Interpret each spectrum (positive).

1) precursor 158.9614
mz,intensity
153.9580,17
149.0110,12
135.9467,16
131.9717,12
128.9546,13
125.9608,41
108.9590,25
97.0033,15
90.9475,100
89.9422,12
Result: Reads as inorganic or metal-containing ion. (p = 0.80). Retention time: 6.5 min.

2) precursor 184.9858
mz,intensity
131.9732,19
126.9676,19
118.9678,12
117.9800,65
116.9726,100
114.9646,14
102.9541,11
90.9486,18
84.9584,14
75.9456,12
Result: Reads as inorganic or metal-containing ion. This scan alone may not settle the call. (p = 0.78). Retention time: 6.4 min.

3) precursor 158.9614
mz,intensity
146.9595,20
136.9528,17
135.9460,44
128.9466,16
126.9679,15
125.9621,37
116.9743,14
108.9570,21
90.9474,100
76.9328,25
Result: Reads as inorganic or metal-containing ion. This scan alone may not settle the call. (p = 0.78). Retention time: 6.5 min.

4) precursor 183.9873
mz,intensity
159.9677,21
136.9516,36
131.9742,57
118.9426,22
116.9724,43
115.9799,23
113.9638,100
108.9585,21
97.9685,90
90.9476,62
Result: Reads as inorganic or metal-containing ion. (p = 0.80). Retention time: 6.6 min.

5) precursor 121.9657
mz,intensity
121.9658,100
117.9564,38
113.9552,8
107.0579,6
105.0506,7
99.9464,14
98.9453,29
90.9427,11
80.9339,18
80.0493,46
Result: Reads as inorganic or metal-containing ion. (p = 0.80). Retention time: 6.6 min.

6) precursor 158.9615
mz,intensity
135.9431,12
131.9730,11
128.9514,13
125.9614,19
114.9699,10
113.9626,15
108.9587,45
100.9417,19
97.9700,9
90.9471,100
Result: Reads as inorganic or metal-containing ion. (p = 0.80). Retention time: 6.6 min.

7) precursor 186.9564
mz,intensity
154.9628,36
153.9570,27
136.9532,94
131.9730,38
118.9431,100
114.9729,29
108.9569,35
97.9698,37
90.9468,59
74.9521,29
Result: Reads as inorganic or metal-containing ion. (p = 0.80). Retention time: 6.8 min.

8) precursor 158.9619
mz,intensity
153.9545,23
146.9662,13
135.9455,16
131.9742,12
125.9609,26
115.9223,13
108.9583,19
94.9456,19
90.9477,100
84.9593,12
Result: Reads as inorganic or metal-containing ion. This scan alone may not settle the call. (p = 0.78). Retention time: 6.5 min.

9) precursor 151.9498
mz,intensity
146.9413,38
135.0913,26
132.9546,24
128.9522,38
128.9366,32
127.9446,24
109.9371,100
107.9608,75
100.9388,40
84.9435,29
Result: Losses from the precursor: CO2 to 107.9608. Retention time: 6.3 min.

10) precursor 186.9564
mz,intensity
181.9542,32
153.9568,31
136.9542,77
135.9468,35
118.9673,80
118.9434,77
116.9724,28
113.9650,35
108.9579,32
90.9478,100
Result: Reads as inorganic or metal-containing ion. This scan alone may not settle the call. (p = 0.78). Retention time: 6.5 min.

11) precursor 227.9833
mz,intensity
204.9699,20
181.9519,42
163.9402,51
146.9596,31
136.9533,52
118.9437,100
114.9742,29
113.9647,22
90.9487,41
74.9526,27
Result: Reads as inorganic or metal-containing ion. (p = 0.80). Retention time: 6.5 min.

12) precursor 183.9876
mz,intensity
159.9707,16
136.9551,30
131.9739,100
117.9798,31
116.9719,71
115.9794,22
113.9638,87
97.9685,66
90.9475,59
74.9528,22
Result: Reads as inorganic or metal-containing ion. (p = 0.80). Retention time: 6.3 min.

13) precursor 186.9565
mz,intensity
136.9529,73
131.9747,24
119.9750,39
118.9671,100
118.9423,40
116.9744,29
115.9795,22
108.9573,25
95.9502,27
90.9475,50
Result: Reads as inorganic or metal-containing ion. (p = 0.80). Retention time: 6.4 min.

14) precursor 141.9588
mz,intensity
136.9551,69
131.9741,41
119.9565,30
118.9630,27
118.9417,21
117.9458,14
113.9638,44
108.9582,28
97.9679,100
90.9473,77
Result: Reads as inorganic or metal-containing ion. (p = 0.80). Retention time: 6.6 min.

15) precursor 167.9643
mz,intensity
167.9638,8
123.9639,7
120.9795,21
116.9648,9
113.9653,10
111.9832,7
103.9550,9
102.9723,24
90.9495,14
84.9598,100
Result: Reads as inorganic or metal-containing ion. This scan alone may not settle the call. (p = 0.78). Retention time: 6.8 min.

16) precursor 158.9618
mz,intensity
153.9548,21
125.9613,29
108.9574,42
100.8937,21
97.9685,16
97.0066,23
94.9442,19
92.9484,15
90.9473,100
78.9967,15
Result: Reads as inorganic or metal-containing ion. This scan alone may not settle the call. (p = 0.71). Retention time: 6.4 min.

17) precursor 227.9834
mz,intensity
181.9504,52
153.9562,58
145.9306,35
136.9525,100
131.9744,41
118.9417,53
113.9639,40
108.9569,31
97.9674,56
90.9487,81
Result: Reads as inorganic or metal-containing ion. This scan alone may not settle the call. (p = 0.78). Retention time: 6.6 min.

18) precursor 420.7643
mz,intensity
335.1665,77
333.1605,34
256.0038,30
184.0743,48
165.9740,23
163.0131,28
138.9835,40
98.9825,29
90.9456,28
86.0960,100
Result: Unassigned. Retention time: 6.4 min.

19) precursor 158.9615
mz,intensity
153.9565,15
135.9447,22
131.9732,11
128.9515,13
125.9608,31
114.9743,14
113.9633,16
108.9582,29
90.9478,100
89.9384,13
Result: Reads as inorganic or metal-containing ion. (p = 0.80). Retention time: 6.6 min.

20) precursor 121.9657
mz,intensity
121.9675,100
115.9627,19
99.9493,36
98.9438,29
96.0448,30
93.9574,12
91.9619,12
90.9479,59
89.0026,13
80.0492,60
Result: Reads as inorganic or metal-containing ion. This scan alone may not settle the call. (p = 0.78). Retention time: 6.7 min.

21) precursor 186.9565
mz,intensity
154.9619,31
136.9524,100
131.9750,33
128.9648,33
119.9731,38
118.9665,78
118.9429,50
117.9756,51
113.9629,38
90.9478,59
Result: Reads as inorganic or metal-containing ion. This scan alone may not settle the call. (p = 0.78). Retention time: 6.5 min.

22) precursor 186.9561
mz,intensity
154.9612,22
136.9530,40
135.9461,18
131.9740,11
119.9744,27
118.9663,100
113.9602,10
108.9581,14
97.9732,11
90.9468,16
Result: Reads as inorganic or metal-containing ion. This scan alone may not settle the call. (p = 0.78). Retention time: 6.4 min.

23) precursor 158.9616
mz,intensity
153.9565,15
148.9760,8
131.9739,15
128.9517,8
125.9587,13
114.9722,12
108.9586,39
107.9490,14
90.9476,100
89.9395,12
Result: Reads as inorganic or metal-containing ion. (p = 0.80). Retention time: 6.6 min.

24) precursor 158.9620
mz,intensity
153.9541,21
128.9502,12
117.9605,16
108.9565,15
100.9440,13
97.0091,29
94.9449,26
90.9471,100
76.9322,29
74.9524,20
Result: Reads as inorganic or metal-containing ion. This scan alone may not settle the call. (p = 0.76). Retention time: 6.4 min.

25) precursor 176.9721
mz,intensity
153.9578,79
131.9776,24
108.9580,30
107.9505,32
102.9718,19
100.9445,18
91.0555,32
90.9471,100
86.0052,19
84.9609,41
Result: Reads as inorganic or metal-containing ion. This scan alone may not settle the call. (p = 0.78). Retention time: 6.6 min.

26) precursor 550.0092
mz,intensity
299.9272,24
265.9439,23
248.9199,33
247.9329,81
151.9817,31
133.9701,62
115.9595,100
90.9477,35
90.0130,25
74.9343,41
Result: Formula candidates: C20H17NNaO12S2+ (score 0.08, explains 77%). Retention time: 6.5 min.

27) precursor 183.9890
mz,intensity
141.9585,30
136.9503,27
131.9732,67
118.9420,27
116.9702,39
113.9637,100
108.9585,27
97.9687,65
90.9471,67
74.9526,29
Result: Reads as inorganic or metal-containing ion. (p = 0.80). Retention time: 6.7 min.

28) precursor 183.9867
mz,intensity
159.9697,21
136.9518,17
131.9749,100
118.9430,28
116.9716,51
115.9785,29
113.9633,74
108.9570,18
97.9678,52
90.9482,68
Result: Reads as inorganic or metal-containing ion. (p = 0.80). Retention time: 6.8 min.

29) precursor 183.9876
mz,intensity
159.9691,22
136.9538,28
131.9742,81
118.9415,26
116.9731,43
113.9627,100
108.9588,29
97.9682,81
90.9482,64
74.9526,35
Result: Reads as inorganic or metal-containing ion. (p = 0.80). Retention time: 6.5 min.

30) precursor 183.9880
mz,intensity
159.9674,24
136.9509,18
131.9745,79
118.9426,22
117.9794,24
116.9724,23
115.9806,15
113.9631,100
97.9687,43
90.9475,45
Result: Reads as inorganic or metal-containing ion. (p = 0.80). Retention time: 6.6 min.

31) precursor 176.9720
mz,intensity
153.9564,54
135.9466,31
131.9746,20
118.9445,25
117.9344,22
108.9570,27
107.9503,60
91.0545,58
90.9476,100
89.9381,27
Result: Reads as inorganic or metal-containing ion. This scan alone may not settle the call. (p = 0.78). Retention time: 6.6 min.

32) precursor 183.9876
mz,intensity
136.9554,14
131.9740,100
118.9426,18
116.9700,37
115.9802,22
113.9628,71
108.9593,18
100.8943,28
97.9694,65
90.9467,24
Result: Reads as inorganic or metal-containing ion. (p = 0.80). Retention time: 6.4 min.

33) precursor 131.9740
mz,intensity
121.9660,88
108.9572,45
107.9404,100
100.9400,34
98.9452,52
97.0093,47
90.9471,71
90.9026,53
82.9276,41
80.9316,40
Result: Reads as inorganic or metal-containing ion. This scan alone may not settle the call. (p = 0.77). Retention time: 6.3 min.

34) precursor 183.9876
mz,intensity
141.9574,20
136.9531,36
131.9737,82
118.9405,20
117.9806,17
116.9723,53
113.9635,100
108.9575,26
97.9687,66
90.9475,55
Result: Reads as inorganic or metal-containing ion. (p = 0.80). Retention time: 6.4 min.

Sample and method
MS platform: maXis
Study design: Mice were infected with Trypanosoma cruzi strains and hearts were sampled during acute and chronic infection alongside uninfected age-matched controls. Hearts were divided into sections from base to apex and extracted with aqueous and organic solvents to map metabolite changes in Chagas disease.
Sample metadata: run type: pooled QC
Study: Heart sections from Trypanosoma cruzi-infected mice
